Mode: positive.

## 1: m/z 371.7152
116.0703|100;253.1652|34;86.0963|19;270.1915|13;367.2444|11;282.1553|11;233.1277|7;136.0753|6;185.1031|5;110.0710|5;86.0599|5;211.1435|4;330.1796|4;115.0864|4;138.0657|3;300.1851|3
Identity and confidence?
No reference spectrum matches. Formula: undetermined. Small ions: 136.0753 C8H10NO+, 116.0703 C5H10NO2+, 86.0963 C5H12N+. Possible markers: 86.0963 (leucine or isoleucine immonium). Elutes at 119 s.

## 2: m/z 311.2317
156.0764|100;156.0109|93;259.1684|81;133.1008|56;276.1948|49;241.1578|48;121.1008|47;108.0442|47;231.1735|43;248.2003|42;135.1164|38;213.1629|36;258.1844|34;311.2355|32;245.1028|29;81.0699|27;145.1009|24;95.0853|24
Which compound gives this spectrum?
Best ion formula, uncertain: C17H31N2O3+. This ion alone may not settle the call. Confidence 0.66. Elutes at 180 s.

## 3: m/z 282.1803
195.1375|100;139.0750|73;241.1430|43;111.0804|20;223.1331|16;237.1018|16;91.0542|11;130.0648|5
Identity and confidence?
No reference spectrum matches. Formula: undetermined. Small ions: 111.0804 C7H11O+, 91.0542 C7H7+. Elutes at 198 s.

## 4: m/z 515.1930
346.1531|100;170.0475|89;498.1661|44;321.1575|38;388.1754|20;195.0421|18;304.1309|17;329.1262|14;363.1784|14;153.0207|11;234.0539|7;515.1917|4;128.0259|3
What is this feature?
[M+H]+ of C23H28Cl2N10; best candidate, uncertain: NC(=NCCCCCCNc1ncnc(Nc2ccc(Cl)cc2)n1)N=C(N)Nc1ccc(Cl)cc1. Class: Benzene and substituted derivatives. Confidence 0.54. Elutes at 226 s.
Structure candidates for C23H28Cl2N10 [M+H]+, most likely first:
  NC(=NCCCCCCNc1ncnc(Nc2ccc(Cl)cc2)n1)N=C(N)Nc1ccc(Cl)cc1, p=0.54
  not listed, p=0.46

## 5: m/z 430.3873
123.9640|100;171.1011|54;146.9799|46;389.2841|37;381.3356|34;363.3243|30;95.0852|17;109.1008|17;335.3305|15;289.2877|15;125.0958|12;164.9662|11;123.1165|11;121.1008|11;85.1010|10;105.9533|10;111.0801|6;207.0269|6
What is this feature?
Ion formula C25H52NO4+; adduct and structure open. This scan alone may not settle the call. Elutes at 428 s.

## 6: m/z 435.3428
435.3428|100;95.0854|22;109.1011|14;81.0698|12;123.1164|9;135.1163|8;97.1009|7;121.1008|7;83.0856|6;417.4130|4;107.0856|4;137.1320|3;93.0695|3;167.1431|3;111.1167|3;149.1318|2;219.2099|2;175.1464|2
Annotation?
Ion C25H48NaO4+, likely [M+Na]+ of C25H48O4; structure open. This ion alone may not settle the call. Confidence 0.74. Elutes at 438 s.

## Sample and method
Source: Homo sapiens
Instrument: Q Exactive
Sample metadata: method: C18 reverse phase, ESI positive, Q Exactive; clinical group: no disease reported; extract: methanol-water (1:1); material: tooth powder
Dataset: phase2 1000 teeth
